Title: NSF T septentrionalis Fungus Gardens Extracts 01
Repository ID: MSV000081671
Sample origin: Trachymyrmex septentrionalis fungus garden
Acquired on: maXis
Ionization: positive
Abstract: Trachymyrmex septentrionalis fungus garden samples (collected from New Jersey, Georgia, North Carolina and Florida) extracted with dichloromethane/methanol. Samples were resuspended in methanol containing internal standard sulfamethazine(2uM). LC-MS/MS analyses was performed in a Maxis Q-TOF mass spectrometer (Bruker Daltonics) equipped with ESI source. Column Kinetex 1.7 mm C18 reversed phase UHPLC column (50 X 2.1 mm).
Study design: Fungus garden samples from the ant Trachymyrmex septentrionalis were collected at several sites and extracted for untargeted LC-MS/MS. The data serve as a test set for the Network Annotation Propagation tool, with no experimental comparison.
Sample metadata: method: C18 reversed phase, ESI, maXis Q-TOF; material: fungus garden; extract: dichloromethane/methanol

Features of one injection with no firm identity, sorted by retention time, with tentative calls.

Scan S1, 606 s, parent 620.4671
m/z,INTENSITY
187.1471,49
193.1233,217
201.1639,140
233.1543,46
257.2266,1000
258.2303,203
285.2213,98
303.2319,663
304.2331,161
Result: C40H62NO4+; most likely C40H58O4 as [M+NH4]+. No structure assigned. Estimated probability 0.74.
Fragment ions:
  187.1471 C14H19+
  201.1639 C15H21+
  233.1543 C15H21O2+
  257.2266 C19H29+
  285.2213 C20H29O+
  303.2319 C20H31O2+

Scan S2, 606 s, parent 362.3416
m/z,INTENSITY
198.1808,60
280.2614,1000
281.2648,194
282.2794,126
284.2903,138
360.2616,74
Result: Ion formula probably C24H44NO+. This scan alone may not settle the call.

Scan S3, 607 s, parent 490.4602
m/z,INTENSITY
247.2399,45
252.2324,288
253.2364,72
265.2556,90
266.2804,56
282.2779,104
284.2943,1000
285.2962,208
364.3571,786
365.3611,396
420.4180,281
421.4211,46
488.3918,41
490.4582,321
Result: Ion formula probably C32H60NO2+. This scan alone may not settle the call. Estimated probability 0.71.
Fragment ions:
  252.2324 C16H30NO+
  282.2779 C18H36NO+
  284.2943 C18H38NO+
  364.3571 C24H46NO+ (loss of C8H14O)
  420.4180 C28H54NO+ (loss of C4H6O)
  490.4582 C32H60NO2+ (precursor)

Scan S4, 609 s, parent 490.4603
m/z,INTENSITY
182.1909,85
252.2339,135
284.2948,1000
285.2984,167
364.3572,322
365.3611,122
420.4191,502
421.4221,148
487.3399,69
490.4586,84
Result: Ion formula probably C32H60NO2+. This scan alone may not settle the call. Estimated probability 0.75.
Fragment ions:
  182.1909 C12H24N+
  284.2948 C18H38NO+
  364.3572 C24H46NO+ (loss of C8H14O)
  420.4191 C28H54NO+ (loss of C4H6O)
  490.4586 C32H60NO2+ (precursor)

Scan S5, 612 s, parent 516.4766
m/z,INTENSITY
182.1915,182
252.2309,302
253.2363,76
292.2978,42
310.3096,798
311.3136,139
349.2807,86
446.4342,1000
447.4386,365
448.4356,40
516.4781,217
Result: Ion formula probably C34H62NO2+. This scan alone may not settle the call. Estimated probability 0.79.
Fragment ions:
  252.2309 C16H30NO+
  310.3096 C20H40NO+
  446.4342 C30H56NO+ (loss of C4H6O)
  516.4781 C34H62NO2+ (precursor)

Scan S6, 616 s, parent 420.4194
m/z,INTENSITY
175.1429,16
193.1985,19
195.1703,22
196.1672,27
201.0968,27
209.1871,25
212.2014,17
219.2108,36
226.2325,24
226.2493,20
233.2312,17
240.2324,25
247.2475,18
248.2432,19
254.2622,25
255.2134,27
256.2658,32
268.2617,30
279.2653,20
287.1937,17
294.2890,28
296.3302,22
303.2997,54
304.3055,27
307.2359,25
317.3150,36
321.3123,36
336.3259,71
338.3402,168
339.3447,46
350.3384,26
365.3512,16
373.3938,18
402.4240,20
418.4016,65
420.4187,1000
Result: Ion formula probably C28H54NO+.

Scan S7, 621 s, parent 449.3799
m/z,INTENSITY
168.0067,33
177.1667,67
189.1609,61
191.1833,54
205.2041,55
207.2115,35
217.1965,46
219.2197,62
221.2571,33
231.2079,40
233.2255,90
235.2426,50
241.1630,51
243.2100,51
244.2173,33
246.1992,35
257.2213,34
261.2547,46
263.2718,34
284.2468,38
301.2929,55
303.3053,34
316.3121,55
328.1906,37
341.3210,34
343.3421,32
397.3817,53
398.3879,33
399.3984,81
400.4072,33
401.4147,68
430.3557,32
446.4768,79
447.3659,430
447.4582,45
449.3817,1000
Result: Candidate ion formulas, none certain: C29H53OS+ (score 0.22, explains 55%).

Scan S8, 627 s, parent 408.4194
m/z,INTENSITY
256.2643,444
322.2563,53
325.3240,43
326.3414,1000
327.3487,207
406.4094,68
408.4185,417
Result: Ion formula probably C27H54NO+. Estimated probability 0.81.
Fragment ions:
  256.2643 C16H34NO+ (loss of C11H20)
  326.3414 C21H44NO+ (loss of C6H10)
  408.4185 C27H54NO+ (precursor)

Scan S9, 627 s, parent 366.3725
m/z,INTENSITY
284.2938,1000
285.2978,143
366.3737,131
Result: [M+H]+ of C24H47NO; a weak lead is N-cyclohexyloctadecanamide, CCCCCCCCCCCCCCCCCC(=O)NC1CCCCC1 or something close to it. Estimated probability 0.66.
Fragment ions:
  284.2938 C18H38NO+ (loss of C6H10)
  366.3737 C24H48NO+ (precursor)
Candidates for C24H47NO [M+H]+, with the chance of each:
  N-cyclohexyloctadecanamide, CCCCCCCCCCCCCCCCCC(=O)NC1CCCCC1, p=0.66
  none of these, p=0.34

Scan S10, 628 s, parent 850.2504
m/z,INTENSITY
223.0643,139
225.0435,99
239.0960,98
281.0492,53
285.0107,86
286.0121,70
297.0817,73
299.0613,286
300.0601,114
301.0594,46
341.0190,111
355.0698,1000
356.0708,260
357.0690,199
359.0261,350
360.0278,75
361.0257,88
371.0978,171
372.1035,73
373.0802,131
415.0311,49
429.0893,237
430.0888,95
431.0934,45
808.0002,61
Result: Likely siloxane background ion. Estimated probability 0.95.

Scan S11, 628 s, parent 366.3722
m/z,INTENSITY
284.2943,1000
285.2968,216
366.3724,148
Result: [M+H]+ of C24H47NO; probably N-cyclohexyloctadecanamide, CCCCCCCCCCCCCCCCCC(=O)NC1CCCCC1 or a near isomer. This scan alone may not settle the call. Estimated probability 0.73.
Fragment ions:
  284.2943 C18H38NO+ (loss of C6H10)
  366.3724 C24H48NO+ (precursor)
Candidates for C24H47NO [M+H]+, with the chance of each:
  N-cyclohexyloctadecanamide, CCCCCCCCCCCCCCCCCC(=O)NC1CCCCC1, p=0.73
  none of these, p=0.27

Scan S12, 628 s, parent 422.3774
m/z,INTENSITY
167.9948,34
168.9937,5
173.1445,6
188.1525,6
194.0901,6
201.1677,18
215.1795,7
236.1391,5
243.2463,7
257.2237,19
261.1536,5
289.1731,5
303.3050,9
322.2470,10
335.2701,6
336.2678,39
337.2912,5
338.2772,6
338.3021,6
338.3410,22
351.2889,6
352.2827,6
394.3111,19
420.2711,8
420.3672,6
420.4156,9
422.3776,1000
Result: Ion formula probably C30H48N+.

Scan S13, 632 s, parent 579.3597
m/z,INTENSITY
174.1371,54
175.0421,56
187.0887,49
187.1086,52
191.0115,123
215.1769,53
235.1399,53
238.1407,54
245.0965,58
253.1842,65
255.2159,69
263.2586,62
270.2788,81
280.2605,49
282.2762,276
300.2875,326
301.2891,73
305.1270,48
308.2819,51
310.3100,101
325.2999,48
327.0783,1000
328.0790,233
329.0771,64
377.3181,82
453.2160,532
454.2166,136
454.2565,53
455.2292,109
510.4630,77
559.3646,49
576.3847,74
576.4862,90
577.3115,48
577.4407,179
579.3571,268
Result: Ion formula probably C36H52O4P+.

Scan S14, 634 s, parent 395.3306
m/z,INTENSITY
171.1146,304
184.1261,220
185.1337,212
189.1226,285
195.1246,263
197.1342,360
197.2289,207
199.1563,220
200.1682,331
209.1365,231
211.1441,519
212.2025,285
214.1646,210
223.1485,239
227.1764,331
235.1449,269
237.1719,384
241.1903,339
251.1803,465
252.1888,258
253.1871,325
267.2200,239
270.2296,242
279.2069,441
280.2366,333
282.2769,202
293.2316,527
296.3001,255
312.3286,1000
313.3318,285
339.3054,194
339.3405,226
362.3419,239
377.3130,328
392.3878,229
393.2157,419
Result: Ion formula C28H43O+; adduct and structure open. This scan alone may not settle the call. Much of the strong signal is not assigned to this ion.

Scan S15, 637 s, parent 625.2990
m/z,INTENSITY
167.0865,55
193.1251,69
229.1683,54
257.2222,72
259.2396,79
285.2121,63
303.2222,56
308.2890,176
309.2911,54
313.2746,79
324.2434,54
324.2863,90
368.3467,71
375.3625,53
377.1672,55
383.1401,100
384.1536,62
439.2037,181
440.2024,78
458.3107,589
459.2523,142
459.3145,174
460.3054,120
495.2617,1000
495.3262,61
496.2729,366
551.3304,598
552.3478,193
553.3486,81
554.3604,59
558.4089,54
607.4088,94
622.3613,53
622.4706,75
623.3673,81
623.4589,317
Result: Ion formula probably C34H42N4NaO6+.

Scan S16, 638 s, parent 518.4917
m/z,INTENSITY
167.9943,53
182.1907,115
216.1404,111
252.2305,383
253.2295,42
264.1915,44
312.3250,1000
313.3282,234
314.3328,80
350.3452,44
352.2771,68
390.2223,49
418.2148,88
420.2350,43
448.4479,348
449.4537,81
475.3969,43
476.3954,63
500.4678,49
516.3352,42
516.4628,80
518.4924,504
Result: Tentatively the lipid Cer 34:2;O2 (C34H65NO3, [M+H-H2O]+). This scan alone may not settle the call. Estimated probability 0.51.
Fragment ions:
  182.1907 C12H24N+
  312.3250 C20H42NO+
  518.4924 C34H64NO2+ (precursor)
